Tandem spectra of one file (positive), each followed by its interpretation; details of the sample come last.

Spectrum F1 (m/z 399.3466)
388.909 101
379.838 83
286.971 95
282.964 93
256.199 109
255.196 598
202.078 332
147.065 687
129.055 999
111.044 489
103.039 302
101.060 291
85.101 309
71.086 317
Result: Likely formula C24H46O4 ([M+H]+, ion C24H47O4+). Likely class: Fatty Acyls. (p = 0.98). tR 719 s. Collision energy 25.
Structure candidates for C24H46O4 [M+H]+, most likely first: bis(7-methyloctyl) hexanedioate, CC(C)CCCCCCOC(=O)CCCCC(=O)OCCCCCCC(C)C (0.21) | bis(3,5,5-trimethylhexyl) hexanedioate, CC(CCOC(=O)CCCCC(=O)OCCC(C)CC(C)(C)C)CC(C)(C)C (0.05) | other (0.74)
Fragment ions: m/z 71.086 C5H11+ | m/z 85.101 C6H13+ | m/z 101.060 C5H9O2+ | m/z 103.039 C4H7O3+ | m/z 111.044 C6H7O2+ | m/z 129.055 C6H9O3+ | m/z 147.065 C6H11O4+ | m/z 255.196 C15H27O3+

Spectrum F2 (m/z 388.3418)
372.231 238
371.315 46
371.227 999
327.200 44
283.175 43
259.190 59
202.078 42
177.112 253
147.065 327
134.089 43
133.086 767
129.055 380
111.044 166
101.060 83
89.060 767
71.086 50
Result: Ion formula C22H46NO4+; adduct and structure open. Likely class: Fatty Acyls. (p = 0.93) The spectrum may be mixed. tR 697 s. Collision energy 25.
Fragment ions: m/z 71.086 C5H11+ | m/z 101.060 C5H9O2+ | m/z 111.044 C6H7O2+ | m/z 129.055 C6H9O3+ | m/z 147.065 C6H11O4+ | m/z 259.190 C14H27O4+ | m/z 371.315 C22H43O4+ (loss of NH3)

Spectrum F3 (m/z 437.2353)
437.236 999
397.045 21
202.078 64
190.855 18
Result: Ion formula C18H38NaO10+; adduct and structure open. Another ion of the same compound would help confirm this. tR 713 s. Collision energy 25.

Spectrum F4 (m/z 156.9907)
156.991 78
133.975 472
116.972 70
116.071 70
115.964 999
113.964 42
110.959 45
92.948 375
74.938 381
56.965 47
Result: Likely inorganic or metal-containing ion. (p = 0.80). tR 761 s. Collision energy 25.

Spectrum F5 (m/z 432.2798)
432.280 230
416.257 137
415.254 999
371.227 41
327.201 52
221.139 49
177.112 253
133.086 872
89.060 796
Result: [M+NH4]+ of C18H38O10, probably Nonaethylene glycol, OCCOCCOCCOCCOCCOCCOCCOCCOCCO. Likely class: Organooxygen compounds. (p = 0.86). tR 712 s. Collision energy 25.
Structure candidates for C18H38O10 [M+NH4]+, most likely first: Nonaethylene glycol, OCCOCCOCCOCCOCCOCCOCCOCCOCCO (0.86) | other (0.14)
Fragment ions: m/z 89.060 C4H9O2+ (piece *CCOCCO) | m/z 133.086 C6H13O3+ (piece *CCOCCOCCO) | m/z 177.112 C8H17O4+ (piece *CCOCCOCCOCCO) | m/z 221.139 C10H21O5+ (piece *CCOCCOCCOCCOCCO) | m/z 327.201 C14H31O8+ (piece *OCCOCCOCCOCCOCCOCCOCCO) | m/z 371.227 C16H35O9+ (piece *OCCOCCOCCOCCOCCOCCOCCOCCO) | m/z 415.254 C18H39O10+ (loss of NH3) | m/z 432.280 C18H42NO10+ (precursor)

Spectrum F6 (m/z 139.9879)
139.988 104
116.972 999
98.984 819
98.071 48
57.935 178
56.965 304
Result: Likely inorganic or metal-containing ion. (p = 0.80). tR 709 s. Collision energy 25.

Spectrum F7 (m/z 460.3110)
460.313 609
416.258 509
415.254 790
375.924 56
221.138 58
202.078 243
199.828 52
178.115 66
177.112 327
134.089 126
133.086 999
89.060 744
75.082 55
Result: [M+NH4]+ of C20H42O10; best candidate, uncertain: PEG-10EO, CCOCCOCCOCCOCCOCCOCCOCCOCCOCCO. Likely class: Organooxygen compounds. (p = 0.52). tR 712 s. Collision energy 25.
Structure candidates for C20H42O10 [M+NH4]+, most likely first: PEG-10EO, CCOCCOCCOCCOCCOCCOCCOCCOCCOCCO (0.52) | other (0.48)
Fragment ions: m/z 89.060 C4H9O2+ | m/z 133.086 C6H13O3+ | m/z 177.112 C8H17O4+ | m/z 221.138 C10H21O5+ | m/z 415.254 C18H39O10+ (loss of C2H7N) | m/z 460.313 C20H46NO10+ (precursor)

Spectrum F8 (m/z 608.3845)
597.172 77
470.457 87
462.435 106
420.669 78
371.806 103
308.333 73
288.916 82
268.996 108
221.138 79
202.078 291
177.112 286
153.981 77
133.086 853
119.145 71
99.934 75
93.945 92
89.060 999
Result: [M+NH4]+ of C26H54O14, probably HO-PEG13-OH, OCCOCCOCCOCCOCCOCCOCCOCCOCCOCCOCCOCCOCCO. Likely class: Organooxygen compounds. (p = 0.79). tR 764 s. Collision energy 25.
Structure candidates for C26H54O14 [M+NH4]+, most likely first: HO-PEG13-OH, OCCOCCOCCOCCOCCOCCOCCOCCOCCOCCOCCOCCOCCO (0.79) | other (0.21)
Fragment ions: m/z 89.060 C4H9O2+ (piece *CCOCCO) | m/z 133.086 C6H13O3+ (piece *CCOCCOCCO) | m/z 177.112 C8H17O4+ (piece *CCOCCOCCOCCO) | m/z 221.138 C10H21O5+ (piece *CCOCCOCCOCCOCCO)

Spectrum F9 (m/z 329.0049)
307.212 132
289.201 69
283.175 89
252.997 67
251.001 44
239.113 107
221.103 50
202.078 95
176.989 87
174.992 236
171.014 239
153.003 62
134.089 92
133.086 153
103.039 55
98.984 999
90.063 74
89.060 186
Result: Tentative composition C9H19Cl3O4P+. The selected precursor is its M+2 isotope peak. tR 679 s. Collision energy 25.

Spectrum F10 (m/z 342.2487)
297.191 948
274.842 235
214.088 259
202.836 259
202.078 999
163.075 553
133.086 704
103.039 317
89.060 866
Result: Mass differences fit C2H7N to 297.191. Small ions: 133.086 C6H13O3+, 103.039 C4H7O3+, 89.060 C4H9O2+. No confident formula. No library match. tR 694 s. Collision energy 25.

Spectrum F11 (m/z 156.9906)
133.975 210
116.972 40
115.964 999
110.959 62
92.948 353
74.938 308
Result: Likely inorganic or metal-containing ion. (p = 0.80). tR 716 s. Collision energy 25.

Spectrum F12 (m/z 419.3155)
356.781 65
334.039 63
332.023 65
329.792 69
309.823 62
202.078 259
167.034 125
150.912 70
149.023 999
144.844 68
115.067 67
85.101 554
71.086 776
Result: Likely Diisononyl phthalate, CC(C)CCCCCCOC(=O)c1ccccc1C(=O)OCCCCCCC(C)C or a close isomer (C26H42O4, [M+H]+). Likely class: Benzene and substituted derivatives. (p = 0.82). tR 761 s. Collision energy 25.
Structure candidates for C26H42O4 [M+H]+, most likely first: Diisononyl phthalate, CC(C)CCCCCCOC(=O)c1ccccc1C(=O)OCCCCCCC(C)C (0.20) | Bis(3,5,5-trimethylhexyl) phthalate, CC(CCOC(=O)c1ccccc1C(=O)OCCC(C)CC(C)(C)C)CC(C)(C)C (0.09) | bis(2,4-dimethylheptyl) benzene-1,2-dicarboxylate, CCCC(C)CC(C)COC(=O)c1ccccc1C(=O)OCC(C)CC(C)CCC (0.05) | Dinonyl phthalate, CCCCCCCCCOC(=O)c1ccccc1C(=O)OCCCCCCCCC (0.04) | other (0.62)
Fragment ions: m/z 71.086 C5H11+ | m/z 85.101 C6H13+ | m/z 149.023 C8H5O3+ | m/z 167.034 C8H7O4+

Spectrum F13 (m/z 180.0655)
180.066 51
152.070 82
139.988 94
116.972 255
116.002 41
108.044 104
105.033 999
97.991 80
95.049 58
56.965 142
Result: [M+H]+ of C9H9NO3, probably Hippuric acid, O=C(O)CNC(=O)c1ccccc1. Likely class: Benzene and substituted derivatives. (p = 0.85). tR 714 s. Collision energy 25.
Structure candidates for C9H9NO3 [M+H]+, most likely first: Hippuric acid, O=C(O)CNC(=O)c1ccccc1 (0.85) | other (0.15)
Fragment ions: m/z 95.049 C6H7O+ (loss of C3H3NO2) | m/z 105.033 C7H5O+ benzoyl | m/z 108.044 C6H6NO+ (loss of C3H4O2) | m/z 152.070 C8H10NO2+ (loss of CO) | m/z 180.066 C9H10NO3+ (precursor)

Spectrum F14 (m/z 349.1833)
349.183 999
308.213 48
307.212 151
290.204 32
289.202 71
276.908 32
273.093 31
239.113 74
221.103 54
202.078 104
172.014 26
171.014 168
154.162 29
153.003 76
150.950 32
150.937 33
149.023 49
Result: Ion formula C14H30NaO8+; adduct and structure open. Another ion of the same compound would help confirm this. tR 680 s. Collision energy 25.

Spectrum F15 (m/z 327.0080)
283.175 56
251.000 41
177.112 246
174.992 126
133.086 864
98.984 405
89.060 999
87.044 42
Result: Ion formula C9H19Cl3O4P+; adduct and structure open. This scan alone may not settle the call. The spectrum may be mixed. tR 679 s. Collision energy 25.

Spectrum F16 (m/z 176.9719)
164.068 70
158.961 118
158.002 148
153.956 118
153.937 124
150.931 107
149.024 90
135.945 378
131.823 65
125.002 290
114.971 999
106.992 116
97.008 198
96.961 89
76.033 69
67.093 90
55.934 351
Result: Likely inorganic or metal-containing ion. (p = 0.80). tR 687 s. Collision energy 25.

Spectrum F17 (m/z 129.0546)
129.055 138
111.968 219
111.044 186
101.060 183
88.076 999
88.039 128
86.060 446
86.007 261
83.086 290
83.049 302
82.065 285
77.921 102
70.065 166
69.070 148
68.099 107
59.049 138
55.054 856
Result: Mass differences fit CH2O2 to 83.049, C2H2O3 to 55.054. Small ions: 111.044 C6H7O2+, 101.060 C5H9O2+, 88.039 C3H6NO2+, 83.049 C5H7O+, 69.070 C5H9+, 59.049 C3H7O+, 55.054 C4H7+. No confident formula. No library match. The spectrum may be mixed. tR 753 s. Collision energy 25.

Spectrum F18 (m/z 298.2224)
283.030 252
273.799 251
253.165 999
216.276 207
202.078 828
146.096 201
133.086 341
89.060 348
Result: Mass differences fit C2H7N to 253.165. Small ions: 89.060 C4H9O2+. No confident formula. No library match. tR 672 s. Collision energy 25.

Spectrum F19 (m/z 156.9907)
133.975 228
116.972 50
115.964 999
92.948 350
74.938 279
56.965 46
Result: Likely inorganic or metal-containing ion. (p = 0.80). tR 669 s. Collision energy 25.

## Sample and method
Species: Homo sapiens
Instrument: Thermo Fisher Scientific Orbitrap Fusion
Material: breast milk
Extract: methanol
Clinical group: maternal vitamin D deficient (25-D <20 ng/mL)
Sample metadata: sample source: Maternal Breast Milk MS Ionization; vitamin d status: Low; chromatography: Reversed phase; Phenomenex Luna C18 (100 mm x 1 mm, 3-micron, 100 angstrom Pore)
Project: Maternal Vitamin D Status Influences Neuroactive Metabolites in Breast Milk and Shapes the Infant Gut Metabolome
Repository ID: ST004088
